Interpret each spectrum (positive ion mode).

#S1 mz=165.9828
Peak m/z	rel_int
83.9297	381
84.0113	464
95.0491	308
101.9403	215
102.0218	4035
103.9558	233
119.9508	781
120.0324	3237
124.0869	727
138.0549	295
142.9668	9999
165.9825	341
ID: Likely inorganic or metal-containing ion. This scan alone may not settle the call. Observed at 44 s.

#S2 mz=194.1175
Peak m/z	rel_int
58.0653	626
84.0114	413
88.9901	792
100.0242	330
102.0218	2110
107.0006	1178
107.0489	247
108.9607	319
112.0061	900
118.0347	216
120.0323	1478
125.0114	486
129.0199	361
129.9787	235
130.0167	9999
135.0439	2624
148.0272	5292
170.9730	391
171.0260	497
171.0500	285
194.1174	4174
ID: Tentative composition C11H16NO2+. Some main peaks are unassigned, so the spectrum may be mixed. Observed at 45 s.

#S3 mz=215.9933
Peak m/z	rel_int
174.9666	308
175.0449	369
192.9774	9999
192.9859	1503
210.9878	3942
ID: Likely inorganic or metal-containing ion. Observed at 47 s.

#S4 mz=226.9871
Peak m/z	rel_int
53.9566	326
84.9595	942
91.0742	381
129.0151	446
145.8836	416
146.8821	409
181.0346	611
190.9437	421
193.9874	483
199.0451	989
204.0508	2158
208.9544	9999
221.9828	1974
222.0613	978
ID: Likely inorganic or metal-containing ion. Observed at 49 s.

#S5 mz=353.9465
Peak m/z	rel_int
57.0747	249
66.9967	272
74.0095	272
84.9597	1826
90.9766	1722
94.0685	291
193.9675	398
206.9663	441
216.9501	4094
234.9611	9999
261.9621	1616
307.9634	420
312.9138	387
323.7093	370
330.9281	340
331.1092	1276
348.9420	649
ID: Likely inorganic or metal-containing ion. Observed at 51 s.

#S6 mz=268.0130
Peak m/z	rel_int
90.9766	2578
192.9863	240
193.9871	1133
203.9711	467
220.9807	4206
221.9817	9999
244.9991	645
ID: Likely inorganic or metal-containing ion. Observed at 52 s.

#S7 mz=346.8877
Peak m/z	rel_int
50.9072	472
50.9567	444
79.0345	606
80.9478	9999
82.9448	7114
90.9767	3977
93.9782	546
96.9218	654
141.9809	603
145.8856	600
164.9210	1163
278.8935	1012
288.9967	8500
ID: Likely inorganic or metal-containing ion. Observed at 56 s.

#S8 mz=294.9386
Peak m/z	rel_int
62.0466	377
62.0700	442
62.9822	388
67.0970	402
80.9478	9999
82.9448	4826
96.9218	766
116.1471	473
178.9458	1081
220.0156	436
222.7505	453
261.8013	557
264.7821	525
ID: Likely inorganic or metal-containing ion. Observed at 57 s.

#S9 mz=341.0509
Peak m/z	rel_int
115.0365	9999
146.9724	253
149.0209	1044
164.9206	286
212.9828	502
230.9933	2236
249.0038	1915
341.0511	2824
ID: [M+Na]+ of C9H18O10S; probably O=S(=O)(O)CC1OC(OCC(O)CO)C(O)C(O)C1O or a near isomer. Likely class: Glycerolipids. Observed at 59 s.
Possible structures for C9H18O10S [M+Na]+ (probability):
O=S(=O)(O)CC1OC(OCC(O)CO)C(O)C(O)C1O 0.71
O=S(=O)(O)CC1OC(OC(CO)CO)C(O)C(O)C1O 0.13
other 0.16
Peak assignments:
341.0511 C9H18NaO10S+ precursor
249.0038 C6H10NaO7S+ (loss of C3H8O3)
115.0365 C3H8NaO3+

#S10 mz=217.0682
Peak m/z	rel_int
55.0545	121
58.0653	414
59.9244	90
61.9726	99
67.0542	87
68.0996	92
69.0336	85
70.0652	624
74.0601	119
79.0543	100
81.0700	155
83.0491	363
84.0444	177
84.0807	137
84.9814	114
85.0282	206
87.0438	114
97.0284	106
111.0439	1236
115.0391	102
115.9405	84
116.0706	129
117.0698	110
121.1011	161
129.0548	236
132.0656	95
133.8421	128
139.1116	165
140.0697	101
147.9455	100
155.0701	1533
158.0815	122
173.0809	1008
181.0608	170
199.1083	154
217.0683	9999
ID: Low-mass fragments fit 117.0698 C9H9+, 87.0438 C4H7O2+, 84.0444 C4H6NO+, 79.0543 C6H7+, 74.0601 C3H8NO+, 70.0652 C4H8N+, 67.0542 C5H7+, 58.0653 C3H8N+, 55.0545 C4H7+. No confident formula. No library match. Observed at 62 s.

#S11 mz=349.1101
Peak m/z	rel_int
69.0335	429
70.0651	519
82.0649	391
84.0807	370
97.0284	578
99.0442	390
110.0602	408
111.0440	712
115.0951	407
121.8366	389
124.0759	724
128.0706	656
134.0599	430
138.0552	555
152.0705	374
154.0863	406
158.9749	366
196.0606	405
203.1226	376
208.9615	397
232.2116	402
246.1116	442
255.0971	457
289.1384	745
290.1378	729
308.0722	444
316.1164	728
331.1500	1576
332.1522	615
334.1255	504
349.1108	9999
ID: Low-mass fragments fit 154.0863 C8H12NO2+, 152.0705 C8H10NO2+, 138.0552 C7H8NO2+, 128.0706 C6H10NO2+, 124.0759 C7H10NO+, 111.0440 C6H7O2+, 110.0602 C6H8NO+, 99.0442 C5H7O2+, 97.0284 C5H5O2+, 84.0807 C5H10N+, 82.0649 C5H8N+, 70.0651 C4H8N+, 69.0335 C4H5O+. No confident formula. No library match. Observed at 64 s.

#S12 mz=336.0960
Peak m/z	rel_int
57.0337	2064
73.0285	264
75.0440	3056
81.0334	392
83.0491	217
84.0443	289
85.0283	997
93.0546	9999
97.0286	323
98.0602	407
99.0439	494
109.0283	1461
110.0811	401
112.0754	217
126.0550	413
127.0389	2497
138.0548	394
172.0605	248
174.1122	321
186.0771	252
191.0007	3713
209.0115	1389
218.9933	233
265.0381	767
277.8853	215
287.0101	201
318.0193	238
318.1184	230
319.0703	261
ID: Tentatively O=S(=O)(O)CC1OC(OCC(O)CO)C(O)C(O)C1O or a related isomer (C9H18O10S, [M+NH4]+). Likely class: Glycerolipids. Observed at 65 s.
Possible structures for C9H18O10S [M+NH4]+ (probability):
O=S(=O)(O)CC1OC(OCC(O)CO)C(O)C(O)C1O 0.67
O=S(=O)(O)CC1OC(OC(CO)CO)C(O)C(O)C1O 0.09
other 0.24
Peak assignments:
265.0381 C9H13O7S+ (loss of H9NO3)
209.0115 C6H9O6S+ (loss of C3H13NO4)
191.0007 C6H7O5S+ (loss of C3H15NO5)
127.0389 C6H7O3+
109.0283 C6H5O2+
99.0439 C5H7O2+
93.0546 C3H9O3+
85.0283 C4H5O2+
75.0440 C3H7O2+
57.0337 C3H5O+

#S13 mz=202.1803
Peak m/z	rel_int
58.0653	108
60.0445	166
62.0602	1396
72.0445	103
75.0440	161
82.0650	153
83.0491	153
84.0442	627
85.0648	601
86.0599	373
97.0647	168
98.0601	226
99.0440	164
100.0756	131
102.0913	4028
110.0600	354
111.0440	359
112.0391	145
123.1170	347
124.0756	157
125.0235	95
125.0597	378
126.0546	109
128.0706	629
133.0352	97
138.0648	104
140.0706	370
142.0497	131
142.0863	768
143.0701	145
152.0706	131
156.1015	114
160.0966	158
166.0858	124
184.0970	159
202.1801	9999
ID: C11H24NO2+; most likely C11H23NO2 as [M+H]+. No structure assigned. Observed at 67 s.
Possible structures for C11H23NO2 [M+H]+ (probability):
4-Hydroxy-1-(2-hydroxyethyl)-2,2,6,6-tetramethylpiperidine, CC1(C)CC(O)CC(C)(C)N1CCO 0.43
other 0.57
Peak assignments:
202.1801 C11H24NO2+ precursor
123.1170 C9H15+ (loss of C2H9NO2)
102.0913 C5H12NO+ (loss of C6H12O)
99.0440 C5H7O2+ (loss of C6H17N)
98.0601 C5H8NO+ (loss of C6H16O)
97.0647 C6H9O+ (loss of C5H15NO)
86.0599 C4H8NO+ (loss of C7H16O)
85.0648 C5H9O+ (loss of C6H15NO)
84.0442 C4H6NO+ (loss of C7H18O)
62.0602 C2H8NO+ (loss of C9H16O)
60.0445 C2H6NO+ (loss of C9H18O)

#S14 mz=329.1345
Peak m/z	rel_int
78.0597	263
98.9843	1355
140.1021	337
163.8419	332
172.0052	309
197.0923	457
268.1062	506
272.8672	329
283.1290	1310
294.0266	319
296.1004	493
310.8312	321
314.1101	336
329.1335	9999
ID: Precursor loses CH2O2 to 283.1290, C5H8O4 to 197.0923. No confident formula. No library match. Observed at 68 s.

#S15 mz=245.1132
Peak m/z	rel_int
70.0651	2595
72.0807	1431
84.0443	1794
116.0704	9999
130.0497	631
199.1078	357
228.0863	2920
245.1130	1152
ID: Tentatively gamma-Glutamylproline, NC(CCC(=O)N1CCCC1C(=O)O)C(=O)O (C10H16N2O5, [M+H]+). Likely class: Carboxylic acids and derivatives. Observed at 92 s.
Possible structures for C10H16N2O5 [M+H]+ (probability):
gamma-Glutamylproline, NC(CCC(=O)N1CCCC1C(=O)O)C(=O)O 0.62
Glu-Pro, NC(CCC(=O)O)C(=O)N1CCCC1C(=O)O 0.04
other 0.34
Peak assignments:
245.1130 C10H17N2O5+ precursor
228.0863 C10H14NO5+ (loss of NH3)
130.0497 C5H8NO3+ (loss of C5H9NO2)
116.0704 C5H10NO2+ (loss of C5H7NO3)
84.0443 C4H6NO+ (loss of C6H11NO4)
72.0807 C4H10N+ (loss of C6H7NO5)
70.0651 C4H8N+ (loss of C6H9NO5)

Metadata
Listed for the study as a whole: Synechococcus, environmental samples
Acquired on: Q Exactive
Preparation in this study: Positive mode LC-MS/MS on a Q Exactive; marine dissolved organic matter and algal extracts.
Method: positive mode MS/MS, Q Exactive
Study: DOM Interlab-LCMS 2021 - lab22
Tags: interlab study, DOM
Accession: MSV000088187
